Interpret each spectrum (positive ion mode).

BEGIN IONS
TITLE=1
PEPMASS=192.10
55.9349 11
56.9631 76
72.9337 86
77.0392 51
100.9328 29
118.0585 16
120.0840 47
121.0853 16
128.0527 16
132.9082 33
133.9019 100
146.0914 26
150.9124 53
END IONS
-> Reads as inorganic or metal-containing ion. A better scan would help confirm this. Eluted at 384 s.

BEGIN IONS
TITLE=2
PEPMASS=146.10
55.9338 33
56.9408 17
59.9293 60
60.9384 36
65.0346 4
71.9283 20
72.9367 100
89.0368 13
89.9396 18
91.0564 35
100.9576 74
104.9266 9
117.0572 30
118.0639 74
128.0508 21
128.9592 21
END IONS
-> Reads as inorganic or metal-containing ion. A better scan would help confirm this. Eluted at 384 s.

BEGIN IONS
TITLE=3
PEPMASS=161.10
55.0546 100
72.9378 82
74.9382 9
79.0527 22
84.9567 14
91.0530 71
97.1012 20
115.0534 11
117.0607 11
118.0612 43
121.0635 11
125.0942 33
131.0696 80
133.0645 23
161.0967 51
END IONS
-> Reads as inorganic or metal-containing ion. A better scan would help confirm this. The spectrum may be mixed. Eluted at 385 s.

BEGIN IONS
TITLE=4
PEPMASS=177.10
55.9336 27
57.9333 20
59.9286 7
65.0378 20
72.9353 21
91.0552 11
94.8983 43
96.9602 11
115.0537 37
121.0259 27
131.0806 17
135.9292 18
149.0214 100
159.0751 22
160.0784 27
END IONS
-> Reads as inorganic or metal-containing ion. A better scan would help confirm this. Eluted at 385 s.

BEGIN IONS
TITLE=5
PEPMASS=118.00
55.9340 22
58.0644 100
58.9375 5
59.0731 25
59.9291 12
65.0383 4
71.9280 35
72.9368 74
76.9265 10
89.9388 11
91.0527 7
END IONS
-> Reads as inorganic or metal-containing ion. Eluted at 385 s.

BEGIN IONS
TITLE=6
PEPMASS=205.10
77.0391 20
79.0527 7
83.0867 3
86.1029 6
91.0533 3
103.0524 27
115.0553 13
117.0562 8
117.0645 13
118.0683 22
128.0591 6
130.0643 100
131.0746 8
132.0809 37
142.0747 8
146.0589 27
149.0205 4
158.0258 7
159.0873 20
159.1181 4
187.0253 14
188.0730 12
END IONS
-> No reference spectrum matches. No formula scored well. By mass alone: 77.0391 C6H5+. Eluted at 385 s.

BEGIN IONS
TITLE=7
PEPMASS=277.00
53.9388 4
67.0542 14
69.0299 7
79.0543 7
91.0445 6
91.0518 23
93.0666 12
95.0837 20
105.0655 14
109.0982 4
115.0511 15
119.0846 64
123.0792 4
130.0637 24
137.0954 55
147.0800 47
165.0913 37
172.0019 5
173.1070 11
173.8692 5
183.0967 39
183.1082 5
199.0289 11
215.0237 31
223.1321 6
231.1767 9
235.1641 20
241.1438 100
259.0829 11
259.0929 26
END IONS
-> Reads as inorganic or metal-containing ion. A better scan would help confirm this. Eluted at 385 s.

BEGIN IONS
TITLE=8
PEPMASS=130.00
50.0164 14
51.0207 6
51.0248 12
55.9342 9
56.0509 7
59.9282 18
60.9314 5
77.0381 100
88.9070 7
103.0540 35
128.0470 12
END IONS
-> Reads as inorganic or metal-containing ion. A better scan would help confirm this. Eluted at 385 s.

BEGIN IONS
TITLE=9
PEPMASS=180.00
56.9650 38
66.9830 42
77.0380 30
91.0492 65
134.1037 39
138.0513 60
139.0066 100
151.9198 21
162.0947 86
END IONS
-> Reads as inorganic or metal-containing ion. A better scan would help confirm this. Eluted at 385 s.

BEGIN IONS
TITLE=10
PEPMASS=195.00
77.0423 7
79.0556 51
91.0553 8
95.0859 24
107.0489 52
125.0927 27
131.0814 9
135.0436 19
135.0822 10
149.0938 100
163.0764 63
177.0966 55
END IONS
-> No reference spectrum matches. No formula scored well. Eluted at 385 s.

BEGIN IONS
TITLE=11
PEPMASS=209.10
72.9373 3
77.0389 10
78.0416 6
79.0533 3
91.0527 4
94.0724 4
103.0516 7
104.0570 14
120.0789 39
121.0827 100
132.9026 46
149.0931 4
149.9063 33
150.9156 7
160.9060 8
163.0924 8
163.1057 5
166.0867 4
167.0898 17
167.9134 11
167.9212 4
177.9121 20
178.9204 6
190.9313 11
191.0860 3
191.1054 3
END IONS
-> Reads as inorganic or metal-containing ion. A better scan would help confirm this. Eluted at 385 s.

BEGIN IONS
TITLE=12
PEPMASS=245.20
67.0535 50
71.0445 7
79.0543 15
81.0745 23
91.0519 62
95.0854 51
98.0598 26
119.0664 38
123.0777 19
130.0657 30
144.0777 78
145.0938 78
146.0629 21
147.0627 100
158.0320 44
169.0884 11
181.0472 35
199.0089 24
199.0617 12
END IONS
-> Reads as inorganic or metal-containing ion. A better scan would help confirm this. Eluted at 386 s.

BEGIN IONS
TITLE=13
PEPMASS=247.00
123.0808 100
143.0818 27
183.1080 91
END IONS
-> Reads as inorganic or metal-containing ion. A better scan would help confirm this. Eluted at 386 s.

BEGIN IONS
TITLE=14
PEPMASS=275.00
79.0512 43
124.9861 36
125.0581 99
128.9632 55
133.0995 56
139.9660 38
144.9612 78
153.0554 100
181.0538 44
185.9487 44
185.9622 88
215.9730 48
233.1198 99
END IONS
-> Reads as inorganic or metal-containing ion. A better scan would help confirm this. Eluted at 386 s.

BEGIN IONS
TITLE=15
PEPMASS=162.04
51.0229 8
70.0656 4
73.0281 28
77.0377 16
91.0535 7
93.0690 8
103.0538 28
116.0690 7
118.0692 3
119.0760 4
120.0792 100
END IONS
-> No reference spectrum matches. No formula scored well. By mass alone: 73.0281 C3H5O2+. Eluted at 386 s.

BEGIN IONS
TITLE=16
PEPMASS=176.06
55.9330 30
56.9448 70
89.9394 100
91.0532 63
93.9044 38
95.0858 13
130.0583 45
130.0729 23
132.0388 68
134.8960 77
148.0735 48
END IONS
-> Reads as inorganic or metal-containing ion. A better scan would help confirm this. Eluted at 386 s.

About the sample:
Sample origin: Mus musculus
Instrument: ABI Sciex 5600 TripleTOF
Genotype: wild type
Material: serum
Treatment: none (chow diet)
Sample: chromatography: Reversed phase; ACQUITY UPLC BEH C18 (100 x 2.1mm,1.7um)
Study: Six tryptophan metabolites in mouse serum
